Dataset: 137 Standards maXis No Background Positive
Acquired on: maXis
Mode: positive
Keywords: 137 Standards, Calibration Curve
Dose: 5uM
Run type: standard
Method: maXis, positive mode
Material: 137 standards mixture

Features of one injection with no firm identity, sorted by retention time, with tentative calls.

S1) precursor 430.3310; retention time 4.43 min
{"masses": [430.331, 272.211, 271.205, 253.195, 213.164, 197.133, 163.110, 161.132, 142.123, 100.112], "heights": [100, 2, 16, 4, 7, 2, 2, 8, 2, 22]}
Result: Fragments: 271.205 C19H27O+, 253.195 C19H25+, 213.164 C16H21+, 197.133 C15H17+, 161.132 C12H17+, 100.112 C6H14N+. Likely formula C27H43NO3 ([M+H]+, ion C27H44NO3+). Likely class: Steroids and steroid derivatives.

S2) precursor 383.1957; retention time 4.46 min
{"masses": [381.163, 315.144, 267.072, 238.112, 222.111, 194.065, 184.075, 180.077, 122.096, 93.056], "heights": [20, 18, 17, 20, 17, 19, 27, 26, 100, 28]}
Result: Fragment formulas: 222.111 C12H16NO3+, 184.075 C12H10NO+, 122.096 C8H12N+, 93.056 C3H9O3+. Best ion formula, uncertain: C22H27N2O4+. Some main peaks are unassigned, so the spectrum may be mixed.

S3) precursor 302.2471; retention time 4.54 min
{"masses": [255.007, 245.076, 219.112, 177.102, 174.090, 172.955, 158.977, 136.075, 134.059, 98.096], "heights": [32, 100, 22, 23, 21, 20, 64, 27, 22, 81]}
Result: Peaks explained: 174.090 C11H12NO+, 136.075 C8H10NO+, 134.059 C8H8NO+, 98.096 C6H12N+. Best ion formula, uncertain: C20H32NO+. Some main peaks are unassigned, so the spectrum may be mixed.

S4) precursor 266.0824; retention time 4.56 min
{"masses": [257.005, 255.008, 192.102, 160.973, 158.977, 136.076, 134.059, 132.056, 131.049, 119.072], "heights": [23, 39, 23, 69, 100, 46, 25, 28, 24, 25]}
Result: Unknown.

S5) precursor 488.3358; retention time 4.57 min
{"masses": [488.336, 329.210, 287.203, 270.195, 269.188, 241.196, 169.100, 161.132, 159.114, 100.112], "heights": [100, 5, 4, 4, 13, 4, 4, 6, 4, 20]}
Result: Best ion formula, uncertain: C29H46NO5+. This scan alone may not settle the call.

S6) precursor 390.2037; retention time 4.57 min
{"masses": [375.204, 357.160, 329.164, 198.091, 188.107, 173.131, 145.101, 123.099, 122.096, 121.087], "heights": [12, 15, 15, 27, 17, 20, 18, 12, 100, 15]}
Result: Fragments with one fitting formula: 145.101 C11H13+.

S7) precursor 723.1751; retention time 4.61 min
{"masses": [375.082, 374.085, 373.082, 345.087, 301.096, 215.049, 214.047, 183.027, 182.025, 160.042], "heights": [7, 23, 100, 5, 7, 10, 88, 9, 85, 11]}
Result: [2M+Na]+ of C16H18N2O5S; probably penicillin v, CC1(C)SC2C(NC(=O)COc3ccccc3)C(=O)N2C1C(=O)O or a near isomer. Another ion of the same compound would help confirm this.

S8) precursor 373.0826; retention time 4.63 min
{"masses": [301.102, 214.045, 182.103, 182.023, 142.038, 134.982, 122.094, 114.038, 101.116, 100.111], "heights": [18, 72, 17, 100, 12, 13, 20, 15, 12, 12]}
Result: Fragments: 122.094 C6H13NNa+, 114.038 C5H8NS+, 100.111 C6H14N+. Tentatively penicillin v, CC1(C)SC2C(NC(=O)COc3ccccc3)C(=O)N2C1C(=O)O or a related isomer (C16H18N2O5S, [M+Na]+).
Structure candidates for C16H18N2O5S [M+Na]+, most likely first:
- penicillin v, CC1(C)SC2C(NC(=O)COc3ccccc3)C(=O)N2C1C(=O)O, p=0.56
- other, p=0.44
